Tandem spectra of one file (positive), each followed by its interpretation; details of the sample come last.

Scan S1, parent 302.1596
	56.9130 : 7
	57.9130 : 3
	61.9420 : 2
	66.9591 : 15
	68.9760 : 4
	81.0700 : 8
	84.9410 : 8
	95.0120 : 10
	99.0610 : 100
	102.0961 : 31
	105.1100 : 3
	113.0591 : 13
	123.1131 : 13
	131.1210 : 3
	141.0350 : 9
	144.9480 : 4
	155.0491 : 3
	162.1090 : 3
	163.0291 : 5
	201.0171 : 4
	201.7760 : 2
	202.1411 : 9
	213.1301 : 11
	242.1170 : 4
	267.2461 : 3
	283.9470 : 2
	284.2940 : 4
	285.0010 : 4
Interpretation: Ion formula C14H24NO6+; adduct and structure open. A better scan would help confirm this. Much of the strong signal is not assigned to this ion. Elutes at 11.7 min.

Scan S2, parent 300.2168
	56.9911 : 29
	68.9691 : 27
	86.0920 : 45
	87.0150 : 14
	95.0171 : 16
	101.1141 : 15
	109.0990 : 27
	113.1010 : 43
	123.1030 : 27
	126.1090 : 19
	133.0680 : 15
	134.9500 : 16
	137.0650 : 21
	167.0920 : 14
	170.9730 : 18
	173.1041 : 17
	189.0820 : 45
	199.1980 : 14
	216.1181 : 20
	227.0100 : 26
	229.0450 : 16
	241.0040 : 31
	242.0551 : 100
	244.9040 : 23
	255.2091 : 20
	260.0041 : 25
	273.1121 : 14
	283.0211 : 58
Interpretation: No formula scored well. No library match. Elutes at 11.6 min.

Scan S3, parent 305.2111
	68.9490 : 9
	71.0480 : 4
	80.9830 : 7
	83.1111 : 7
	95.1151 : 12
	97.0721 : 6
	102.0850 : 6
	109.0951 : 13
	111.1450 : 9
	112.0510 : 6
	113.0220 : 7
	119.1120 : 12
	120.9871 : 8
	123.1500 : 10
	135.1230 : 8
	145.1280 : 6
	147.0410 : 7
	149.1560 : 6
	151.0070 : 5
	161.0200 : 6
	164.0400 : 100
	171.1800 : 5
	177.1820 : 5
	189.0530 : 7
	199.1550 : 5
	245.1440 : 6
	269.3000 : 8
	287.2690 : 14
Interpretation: Ion formula probably C19H29O3+. A better scan would help confirm this. Much of the strong signal is not assigned to this ion. Elutes at 11.6 min.

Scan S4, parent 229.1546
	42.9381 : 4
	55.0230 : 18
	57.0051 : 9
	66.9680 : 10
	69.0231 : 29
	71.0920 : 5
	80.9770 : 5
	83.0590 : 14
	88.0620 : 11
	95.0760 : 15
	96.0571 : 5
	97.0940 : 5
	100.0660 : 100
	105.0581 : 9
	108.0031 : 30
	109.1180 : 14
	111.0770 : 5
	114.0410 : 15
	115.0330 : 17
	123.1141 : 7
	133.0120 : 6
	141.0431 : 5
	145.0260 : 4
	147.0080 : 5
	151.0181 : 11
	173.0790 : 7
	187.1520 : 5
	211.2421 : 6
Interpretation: Ion formula probably C11H21N2O3+. A better scan would help confirm this. Much of the strong signal is not assigned to this ion. Elutes at 11.6 min.

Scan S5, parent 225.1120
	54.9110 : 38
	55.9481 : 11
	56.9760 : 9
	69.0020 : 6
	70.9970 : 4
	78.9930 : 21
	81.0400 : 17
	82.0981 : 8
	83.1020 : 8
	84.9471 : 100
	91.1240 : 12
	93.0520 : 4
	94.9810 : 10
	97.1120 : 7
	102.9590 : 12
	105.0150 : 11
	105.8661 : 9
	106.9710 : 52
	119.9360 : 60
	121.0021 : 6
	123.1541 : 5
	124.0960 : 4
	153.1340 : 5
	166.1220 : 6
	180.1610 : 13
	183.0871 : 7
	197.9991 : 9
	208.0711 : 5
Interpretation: Ion formula C12H17O4+; adduct and structure open. A better scan would help confirm this. Much of the strong signal is not assigned to this ion. Elutes at 11.6 min.

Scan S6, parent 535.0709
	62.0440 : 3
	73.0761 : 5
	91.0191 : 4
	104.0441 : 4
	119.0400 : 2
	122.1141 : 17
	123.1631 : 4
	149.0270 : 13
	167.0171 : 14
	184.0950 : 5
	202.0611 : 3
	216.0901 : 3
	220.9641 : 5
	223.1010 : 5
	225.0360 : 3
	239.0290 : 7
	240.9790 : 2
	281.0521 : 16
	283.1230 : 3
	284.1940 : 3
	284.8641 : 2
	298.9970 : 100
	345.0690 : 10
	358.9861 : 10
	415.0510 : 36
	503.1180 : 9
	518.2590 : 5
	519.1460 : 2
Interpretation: Ion formula probably C21H15N10O4S2+. Confidence 0.57. Elutes at 11.6 min.

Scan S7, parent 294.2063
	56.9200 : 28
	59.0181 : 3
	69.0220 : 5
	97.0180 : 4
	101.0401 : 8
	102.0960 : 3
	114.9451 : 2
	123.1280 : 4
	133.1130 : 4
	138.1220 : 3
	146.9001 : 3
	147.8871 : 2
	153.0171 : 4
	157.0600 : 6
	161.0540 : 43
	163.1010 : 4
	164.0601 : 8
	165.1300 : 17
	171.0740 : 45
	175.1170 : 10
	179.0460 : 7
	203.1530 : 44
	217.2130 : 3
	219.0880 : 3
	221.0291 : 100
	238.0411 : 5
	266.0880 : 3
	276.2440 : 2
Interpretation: Ion formula probably C17H28NO3+. A better scan would help confirm this. Much of the strong signal is not assigned to this ion. Elutes at 11.6 min.

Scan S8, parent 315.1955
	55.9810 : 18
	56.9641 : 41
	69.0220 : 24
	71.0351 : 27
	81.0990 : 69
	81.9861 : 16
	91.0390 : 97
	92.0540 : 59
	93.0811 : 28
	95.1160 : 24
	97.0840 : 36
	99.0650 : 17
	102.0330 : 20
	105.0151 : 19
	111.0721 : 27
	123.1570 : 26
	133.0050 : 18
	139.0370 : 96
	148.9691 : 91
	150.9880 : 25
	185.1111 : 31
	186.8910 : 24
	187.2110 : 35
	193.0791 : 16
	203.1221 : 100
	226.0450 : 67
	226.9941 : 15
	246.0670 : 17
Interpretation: Ion formula probably C20H27O3+. Much of the strong signal is not assigned to this ion. Elutes at 11.6 min.

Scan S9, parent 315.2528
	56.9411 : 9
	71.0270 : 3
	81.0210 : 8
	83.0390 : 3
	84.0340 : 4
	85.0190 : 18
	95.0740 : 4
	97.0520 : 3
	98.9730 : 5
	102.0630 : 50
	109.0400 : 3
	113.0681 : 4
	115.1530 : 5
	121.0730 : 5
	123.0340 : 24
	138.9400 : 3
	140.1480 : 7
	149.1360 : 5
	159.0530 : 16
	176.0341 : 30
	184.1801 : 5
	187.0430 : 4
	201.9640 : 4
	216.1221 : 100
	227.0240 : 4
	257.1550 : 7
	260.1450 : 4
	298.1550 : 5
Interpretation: Ion formula probably C18H35O4+. A better scan would help confirm this. Much of the strong signal is not assigned to this ion. Elutes at 11.6 min.

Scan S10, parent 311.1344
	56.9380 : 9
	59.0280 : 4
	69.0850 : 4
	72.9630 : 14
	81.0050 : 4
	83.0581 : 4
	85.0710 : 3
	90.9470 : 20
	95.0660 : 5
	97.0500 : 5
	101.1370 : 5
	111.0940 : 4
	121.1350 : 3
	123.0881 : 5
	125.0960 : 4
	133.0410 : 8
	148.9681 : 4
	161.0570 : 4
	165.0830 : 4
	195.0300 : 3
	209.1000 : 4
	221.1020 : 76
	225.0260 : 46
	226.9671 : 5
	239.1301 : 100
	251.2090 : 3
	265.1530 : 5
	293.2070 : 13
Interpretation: Reads as siloxane background ion. A better scan would help confirm this. Confidence 0.93. Elutes at 11.7 min.

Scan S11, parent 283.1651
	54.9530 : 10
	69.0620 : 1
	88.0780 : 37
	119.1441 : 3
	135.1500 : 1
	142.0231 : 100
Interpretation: Ion formula probably C14H23N2O4+. A better scan would help confirm this. Much of the strong signal is not assigned to this ion. Elutes at 11.6 min.

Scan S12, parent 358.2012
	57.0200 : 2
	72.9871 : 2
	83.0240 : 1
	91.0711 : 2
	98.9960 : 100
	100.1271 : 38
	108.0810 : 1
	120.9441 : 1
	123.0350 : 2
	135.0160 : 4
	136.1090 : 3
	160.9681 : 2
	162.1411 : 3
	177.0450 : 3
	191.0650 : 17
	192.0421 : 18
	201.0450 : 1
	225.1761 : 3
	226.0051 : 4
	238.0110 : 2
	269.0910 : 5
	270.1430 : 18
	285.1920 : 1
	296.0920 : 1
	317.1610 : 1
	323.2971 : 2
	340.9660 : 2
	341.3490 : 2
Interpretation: Ion formula C21H28NO4+; adduct and structure open. A better scan would help confirm this. Elutes at 11.7 min.

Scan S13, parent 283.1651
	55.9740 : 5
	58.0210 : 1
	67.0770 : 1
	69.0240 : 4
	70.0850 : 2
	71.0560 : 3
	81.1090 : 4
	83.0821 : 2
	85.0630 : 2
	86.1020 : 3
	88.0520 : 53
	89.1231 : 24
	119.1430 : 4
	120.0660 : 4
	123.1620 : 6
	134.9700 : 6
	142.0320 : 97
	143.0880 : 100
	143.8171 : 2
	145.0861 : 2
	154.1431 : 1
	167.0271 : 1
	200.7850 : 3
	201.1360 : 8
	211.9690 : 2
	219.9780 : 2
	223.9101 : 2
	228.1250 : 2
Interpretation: Ion formula probably C14H23N2O4+. A better scan would help confirm this. Much of the strong signal is not assigned to this ion. Elutes at 11.7 min.

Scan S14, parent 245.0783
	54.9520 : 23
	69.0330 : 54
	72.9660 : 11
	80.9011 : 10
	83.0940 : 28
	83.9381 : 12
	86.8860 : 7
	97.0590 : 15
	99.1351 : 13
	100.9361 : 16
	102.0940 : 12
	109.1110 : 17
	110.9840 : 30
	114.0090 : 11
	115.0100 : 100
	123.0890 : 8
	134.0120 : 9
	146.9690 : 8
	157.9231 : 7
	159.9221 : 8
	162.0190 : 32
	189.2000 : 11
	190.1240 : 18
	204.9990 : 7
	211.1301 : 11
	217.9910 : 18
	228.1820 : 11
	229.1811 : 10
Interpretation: Ion formula probably C12H14NaO4+. Much of the strong signal is not assigned to this ion. Elutes at 11.6 min.

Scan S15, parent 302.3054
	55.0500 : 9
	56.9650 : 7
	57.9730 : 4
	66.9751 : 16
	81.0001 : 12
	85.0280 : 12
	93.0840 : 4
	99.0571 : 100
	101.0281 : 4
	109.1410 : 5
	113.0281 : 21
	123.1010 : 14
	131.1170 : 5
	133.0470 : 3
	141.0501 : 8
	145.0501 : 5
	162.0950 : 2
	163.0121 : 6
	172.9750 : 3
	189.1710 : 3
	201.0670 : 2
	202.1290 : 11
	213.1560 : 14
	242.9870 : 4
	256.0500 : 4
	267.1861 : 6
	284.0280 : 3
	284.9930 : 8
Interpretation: Ion formula probably C18H40NO2+. Much of the strong signal is not assigned to this ion. Elutes at 11.6 min.

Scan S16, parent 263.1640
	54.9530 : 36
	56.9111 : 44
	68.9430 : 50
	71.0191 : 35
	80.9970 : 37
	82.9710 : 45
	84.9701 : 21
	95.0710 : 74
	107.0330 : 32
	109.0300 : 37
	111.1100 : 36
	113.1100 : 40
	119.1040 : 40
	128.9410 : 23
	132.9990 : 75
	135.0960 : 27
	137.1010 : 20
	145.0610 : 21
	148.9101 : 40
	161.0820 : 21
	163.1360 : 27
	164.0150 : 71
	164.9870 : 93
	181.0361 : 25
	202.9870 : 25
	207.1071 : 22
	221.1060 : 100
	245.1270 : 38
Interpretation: No formula scored well. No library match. Elutes at 11.6 min.

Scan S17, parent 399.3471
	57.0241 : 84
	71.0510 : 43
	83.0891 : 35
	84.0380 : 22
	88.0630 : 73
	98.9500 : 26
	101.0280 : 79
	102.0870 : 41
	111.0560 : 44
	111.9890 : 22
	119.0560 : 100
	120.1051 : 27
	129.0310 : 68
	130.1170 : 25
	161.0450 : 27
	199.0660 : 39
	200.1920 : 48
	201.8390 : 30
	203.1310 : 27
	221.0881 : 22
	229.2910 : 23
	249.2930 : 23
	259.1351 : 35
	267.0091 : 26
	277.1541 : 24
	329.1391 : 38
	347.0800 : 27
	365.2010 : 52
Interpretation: Ion formula probably C24H47O4+. A better scan would help confirm this. Much of the strong signal is not assigned to this ion. Elutes at 11.6 min.

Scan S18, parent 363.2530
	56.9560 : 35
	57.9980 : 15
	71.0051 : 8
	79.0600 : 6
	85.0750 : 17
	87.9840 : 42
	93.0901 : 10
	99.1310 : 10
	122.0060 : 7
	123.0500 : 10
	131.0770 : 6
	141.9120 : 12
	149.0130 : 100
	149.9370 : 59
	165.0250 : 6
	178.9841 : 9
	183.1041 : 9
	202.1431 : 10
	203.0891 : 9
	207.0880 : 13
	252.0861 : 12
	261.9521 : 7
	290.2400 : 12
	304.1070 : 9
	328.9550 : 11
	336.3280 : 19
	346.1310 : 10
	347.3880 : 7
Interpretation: Ion formula probably C22H35O4+. Much of the strong signal is not assigned to this ion. Elutes at 11.6 min.

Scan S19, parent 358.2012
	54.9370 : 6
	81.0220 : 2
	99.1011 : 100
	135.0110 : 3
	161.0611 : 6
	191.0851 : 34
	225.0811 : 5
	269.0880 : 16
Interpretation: Ion formula probably C21H28NO4+. Elutes at 11.6 min.

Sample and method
Species: Homo sapiens
Mass spectrometer: Orbitrap Eclipse
Material: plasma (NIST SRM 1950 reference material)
Method: MS/MS in quadrupole linear ion trap
Title: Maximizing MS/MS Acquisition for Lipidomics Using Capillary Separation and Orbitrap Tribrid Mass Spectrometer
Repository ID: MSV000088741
